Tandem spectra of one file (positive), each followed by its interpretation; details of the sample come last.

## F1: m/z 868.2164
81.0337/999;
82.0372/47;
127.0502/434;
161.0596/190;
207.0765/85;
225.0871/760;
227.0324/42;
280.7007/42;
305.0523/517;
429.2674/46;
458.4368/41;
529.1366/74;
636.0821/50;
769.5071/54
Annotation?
Small ions: 127.0502 C5H7N2O2+, 81.0337 C5H5O+. No confident formula. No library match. It comes off at 5.2 min.

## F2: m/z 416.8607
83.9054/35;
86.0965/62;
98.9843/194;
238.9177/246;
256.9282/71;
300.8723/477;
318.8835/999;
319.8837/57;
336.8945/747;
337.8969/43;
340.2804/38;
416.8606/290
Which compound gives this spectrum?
Likely inorganic or metal-containing ion. It comes off at 5.2 min.

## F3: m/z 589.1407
97.0284/999 <C5H5O2+>;
112.0506/405 <C4H6N3O+>;
152.0568/575 <C5H6N5O+>;
181.0503/68;
274.9299/48;
319.0163/47
What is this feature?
Tentatively Nc1ccn(C2OC(COP(=O)(O)OC3C(CO)OC(n4cnc5c(=O)[nH]c(N)nc54)C3O)C(O)C2O)c(=O)n1 or a related isomer (C19H25N8O12P, [M+H]+). It comes off at 5.3 min.
Structure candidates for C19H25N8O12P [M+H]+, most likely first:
- Nc1ccn(C2OC(COP(=O)(O)OC3C(CO)OC(n4cnc5c(=O)[nH]c(N)nc54)C3O)C(O)C2O)c(=O)n1: 0.16
- Nc1ccn(C2OC(CO)C(OP(=O)(O)OCC3OC(n4cnc5c(=O)[nH]c(N)nc54)C(O)C3O)C2O)c(=O)n1: 0.06
- N=c1ccn(C2OC(CO)C(O)C2OP(=O)(O)OCC2OC(n3cnc4c(O)nc(=N)[nH]c43)C(O)C2O)c(O)n1: 0.03
- other: 0.75

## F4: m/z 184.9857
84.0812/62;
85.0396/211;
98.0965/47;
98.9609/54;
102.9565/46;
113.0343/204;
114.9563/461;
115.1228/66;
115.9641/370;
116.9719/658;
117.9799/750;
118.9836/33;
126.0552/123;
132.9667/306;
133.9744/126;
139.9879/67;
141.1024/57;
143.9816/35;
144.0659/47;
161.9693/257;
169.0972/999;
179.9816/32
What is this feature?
Likely inorganic or metal-containing ion. It comes off at 5.3 min.

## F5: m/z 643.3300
86.0965/475 <C5H12N+>;
102.0554/36;
112.9876/38;
132.1021/67 <C6H14NO2+>;
229.1546/999 <C11H21N2O3+>;
230.1581/52;
245.0771/46;
263.2442/38;
277.0573/36;
286.1384/63;
287.1443/37;
365.4444/39;
415.1838/156;
643.3288/75 <precursor>
Best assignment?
C28H47N6O11+; most likely C28H46N6O11 as [M+H]+. No structure assigned. Likely class: Polypeptides. It comes off at 5.3 min.

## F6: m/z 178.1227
88.0217/97;
91.0543/165 <C7H7+ loss of C4H9NO>;
114.0373/257;
115.0407/10;
119.0492/448 <C8H7O+ loss of C3H9N>;
120.0526/56;
121.0643/9;
132.0475/56;
149.9692/10;
160.0428/108;
178.1226/999 <precursor>
Annotation?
The ion is C11H16NO+. A better scan would help confirm this. It comes off at 5.3 min.

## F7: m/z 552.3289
86.0965/166 <C5H12N+>;
104.1070/255 <C5H14NO+>;
125.0001/41 <C2H6O4P+>;
150.0996/28;
184.0735/999 <C5H15NO4P+>;
185.0770/39;
330.6804/25;
503.7393/30
Best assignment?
A weak lead: LPC 18:2;O2, C26H50NO9P, [M+H]+. It comes off at 5.3 min.

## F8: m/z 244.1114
99.0916/810 <C5H11N2+>;
102.0372/69 <C4H8NS+>;
146.0270/450 <C5H8NO2S+ loss of C5H10N2>;
179.9919/83;
198.0014/88;
200.1217/153 <C9H18N3S+ loss of CO2>;
205.1391/43;
236.2350/49;
244.1115/999 <precursor>
Annotation?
Ion formula probably C10H18N3O2S+. A better scan would help confirm this. It comes off at 5.3 min.

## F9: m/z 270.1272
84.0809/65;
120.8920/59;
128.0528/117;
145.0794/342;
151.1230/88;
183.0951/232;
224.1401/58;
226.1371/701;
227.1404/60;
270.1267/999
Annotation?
Losses from the precursor: CO2 to 226.1371. Tentative formulas, best first: C12H20N3O2S+ 0.80. Top candidate: [M+H]+ of C12H19N3O2S. Under C12H20N3O2S+: main product ions: 226.1371 C11H20N3S+, 224.1401 C11H18N3O2+, 183.0951 C9H15N2S+, 151.1230 C9H15N2+, 145.0794 C6H13N2S+, 128.0528 C6H10NS+, 84.0809 C5H10N+. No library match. It comes off at 5.4 min.

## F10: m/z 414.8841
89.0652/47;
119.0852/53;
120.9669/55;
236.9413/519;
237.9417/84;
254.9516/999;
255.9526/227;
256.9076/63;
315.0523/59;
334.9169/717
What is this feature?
Likely inorganic or metal-containing ion. It comes off at 5.4 min.

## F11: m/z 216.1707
80.0793/56;
86.0601/283 <C4H8NO+>;
94.0664/68;
100.0757/675 <C5H10NO+>;
114.0913/285 <C6H12NO+>;
116.0706/999 <C5H10NO2+>;
131.1179/81 <C6H15N2O+ loss of C4H7NO>;
142.0349/114;
160.0451/83;
170.0296/473;
188.0402/245;
199.1070/388;
199.1437/154 <C10H19N2O2+ loss of NH3>;
216.1707/848 <precursor>
Identity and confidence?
Ion formula probably C10H22N3O2+. It comes off at 5.4 min.

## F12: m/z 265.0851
79.9973/22;
88.0394/31;
102.0550/37;
104.0529/793 <C4H10NS+>;
110.0605/31;
115.0821/24;
125.0711/39;
126.0554/81 <C6H8NO2+>;
133.0318/565 <C5H9O2S+>;
133.1181/26;
144.0658/91 <C6H10NO3+>;
150.0584/928 <C5H12NO2S+>;
151.0619/37;
153.0665/30;
154.0500/182 <C7H8NO3+>;
171.0765/999 <C7H11N2O3+ loss of C2H6O2S>;
172.0798/52;
217.0825/39;
219.0796/248 <C8H15N2O3S+ loss of CH2O2>;
220.0830/48;
247.0737/46 <C9H15N2O4S+ loss of H2O>;
265.0848/343 <precursor>
Annotation?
[M+H]+ of C9H16N2O5S, probably CSCCC(NC(=O)CC(N)C(=O)O)C(=O)O. It comes off at 5.4 min.
Structure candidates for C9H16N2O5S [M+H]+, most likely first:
- CSCCC(NC(=O)CC(N)C(=O)O)C(=O)O: 0.77
- other: 0.23

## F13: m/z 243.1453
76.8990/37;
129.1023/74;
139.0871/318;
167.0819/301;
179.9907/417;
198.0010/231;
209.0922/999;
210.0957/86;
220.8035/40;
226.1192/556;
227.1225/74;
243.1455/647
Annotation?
Losses from the precursor: NH3 to 226.1192. Small ions: 167.0819 C8H11N2O2+, 139.0871 C7H11N2O+, 129.1023 C6H13N2O+. No confident formula. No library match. It comes off at 5.5 min.

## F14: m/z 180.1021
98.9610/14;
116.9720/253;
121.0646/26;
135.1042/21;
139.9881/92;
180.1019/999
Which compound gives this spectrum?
Likely inorganic or metal-containing ion. It comes off at 5.5 min.

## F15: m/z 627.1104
81.0337/999 <C5H5O+>;
82.0368/46;
92.0748/25;
127.0504/45 <C5H7N2O2+>;
161.0600/124;
207.0760/39;
275.9631/29;
305.0530/230
Annotation?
Tentatively Cc1cn(C2CC(O)C(COP(=O)(O)OC3OC(n4cc(C)c(=O)[nH]c4=O)CC3COP(=O)(O)O)O2)c(=O)[nH]c1=O or a related isomer (C20H28N4O15P2, [M+H]+). It comes off at 5.5 min.
Structure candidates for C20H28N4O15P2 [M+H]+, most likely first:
- Cc1cn(C2CC(O)C(COP(=O)(O)OC3CC(n4cc(C)c(=O)[nH]c4=O)OC3COP(=O)(O)O)O2)c(=O)[nH]c1=O: 0.22
- Cc1cn(C2CC(OP(=O)(O)O)C(COP(=O)(O)OC3CC(n4cc(C)c(=O)[nH]c4=O)OC3CO)O2)c(=O)[nH]c1=O: 0.06
- Cc1cn(C2CC(O)C(COP(=O)(O)OP(=O)(O)OCC3OC(n4cc(C)c(=O)[nH]c4=O)CC3O)O2)c(=O)[nH]c1=O: 0.04
- Cc1cn(C2CC(O)C(COP(=O)(O)OC3OC(n4cc(C)c(=O)[nH]c4=O)CC3COP(=O)(O)O)O2)c(=O)[nH]c1=O: 0.04
- other: 0.64

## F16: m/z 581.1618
81.0336/492 <C5H5O+>;
136.0617/256 <C5H6N5+>;
142.0637/45 <C3H13NO3P+>;
144.8386/39;
152.0567/999 <C5H6N5O+>;
216.0883/532 <C10H10N5O+>;
219.2777/45;
267.9154/44;
412.1048/57;
516.8424/50
Best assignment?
Tentatively Nc1nc2c(ncn2C2CC(O)C(COP(=O)(O)OCC3OC(n4cnc5c(N)ncnc54)CC3O)O2)c(=O)[nH]1 or a related isomer (C20H25N10O9P, [M+H]+). Likely class: Purine nucleotides. It comes off at 5.5 min.
Structure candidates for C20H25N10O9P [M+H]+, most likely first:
- Nc1nc2c(ncn2C2CC(O)C(COP(=O)(O)OC3CC(n4cnc5c(N)ncnc54)OC3CO)O2)c(=O)[nH]1: 0.25
- Nc1nc2c(ncn2C2CC(O)C(COP(=O)(O)OCC3OC(n4cnc5c(N)ncnc54)CC3O)O2)c(=O)[nH]1: 0.20
- Nc1nc2c(ncn2C2CC(OP(=O)(O)OCC3OC(n4cnc5c(N)ncnc54)CC3O)C(CO)O2)c(=O)[nH]1: 0.06
- Nc1nc2c(ncn2C2OC(CO)CC2OP(=O)(O)OCC2OC(n3cnc4c(N)ncnc43)CC2O)c(=O)[nH]1: 0.04
- other: 0.45

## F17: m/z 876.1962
81.0337/358 <C5H5O+>;
151.8190/23;
152.0565/999 <C5H6N5O+>;
161.0600/192;
163.9005/24;
167.0907/28;
207.0760/35;
426.3380/28;
441.9575/27;
648.3831/26
Annotation?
Ion formula probably C30H40N9O18P2+. It comes off at 5.5 min.

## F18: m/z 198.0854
95.0601/21;
100.0754/40;
101.0596/23;
106.0168/74;
110.0712/999 <C5H8N3+ loss of CH5NaO3>;
111.0748/70;
123.0804/109;
134.0113/240;
138.0522/67 <C5H9NNaO2+ loss of CH4N2O>;
152.0224/31;
152.0820/398;
153.0635/93 <C5H10N2NaO2+ loss of CH3NO>;
153.0853/28;
156.0767/514 <C6H10N3O2+ loss of H3NaO>;
157.0802/38;
180.0767/95;
181.0583/21;
198.0865/314 <precursor>
Which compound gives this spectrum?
Tentatively Citrulline, NC(=O)NCCCC(N)C(=O)O (C6H13N3O3, [M+Na]+). A better scan would help confirm this. It comes off at 5.5 min.
Structure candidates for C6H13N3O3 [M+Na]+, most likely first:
- Citrulline, NC(=O)NCCCC(N)C(=O)O: 0.68
- other: 0.32

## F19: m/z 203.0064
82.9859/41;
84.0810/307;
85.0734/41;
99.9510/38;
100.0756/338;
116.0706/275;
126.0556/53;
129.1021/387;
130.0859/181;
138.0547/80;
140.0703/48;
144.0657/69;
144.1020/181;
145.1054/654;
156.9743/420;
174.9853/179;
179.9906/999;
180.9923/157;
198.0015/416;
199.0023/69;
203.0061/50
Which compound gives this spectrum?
No confident formula. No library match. It comes off at 5.6 min.

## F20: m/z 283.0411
75.8799/21;
88.0394/40 <C3H6NO2+>;
89.0596/83 <C4H9O2+>;
95.1256/22;
105.8874/21;
116.0167/38;
120.0114/88 <C3H6NO2S+>;
120.9954/78 <C3H5O3S+>;
122.0270/103 <C3H8NO2S+>;
130.0500/24;
153.9993/84 <C3H8NO2S2+>;
162.0219/999 <C5H8NO3S+>;
163.0248/89;
164.0374/168 <C5H10NO3S+>;
177.9986/29;
237.0356/90 <C7H13N2O3S2+ loss of CH2O2>;
241.0311/34;
283.0411/109 <precursor>
What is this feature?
[M+H]+ of C8H14N2O5S2, probably n-monoacetylcystine, CC(=O)NC(CSSCC(N)C(=O)O)C(=O)O. Likely class: Carboxylic acids and derivatives. It comes off at 5.6 min.
Structure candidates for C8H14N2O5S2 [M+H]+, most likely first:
- n-monoacetylcystine, CC(=O)NC(CSSCC(N)C(=O)O)C(=O)O: 0.73
- other: 0.27

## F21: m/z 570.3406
81.0336/24;
86.0965/41 <C5H12N+>;
104.1068/233 <C5H14NO+>;
106.8557/21;
124.9998/78 <C2H6O4P+>;
152.0564/153;
184.0732/999 <C5H15NO4P+>;
349.9528/21;
534.3189/31
Best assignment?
A weak lead: LPC 18:1;O3, C26H52NO10P, [M+H]+. It comes off at 5.6 min.

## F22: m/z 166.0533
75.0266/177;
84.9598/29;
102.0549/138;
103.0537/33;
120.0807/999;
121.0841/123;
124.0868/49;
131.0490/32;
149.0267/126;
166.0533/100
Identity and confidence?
Ion formula probably C5H12NO3S+. Much of the strong signal is not assigned to this ion. It comes off at 5.7 min.

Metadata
Species: Homo sapiens
Mass spectrometer: Q Exactive
Clinical group: cystic fibrosis
Method: HILIC positive DDA Q Exactive
Aspergillus reads: absent
Extract: methanol, then water/methanol 4:1
Treatment: tobramycin
Material: sputum
Study: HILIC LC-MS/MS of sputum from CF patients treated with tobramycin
Keywords: Cystic fibrosis, HILIC, Sputum
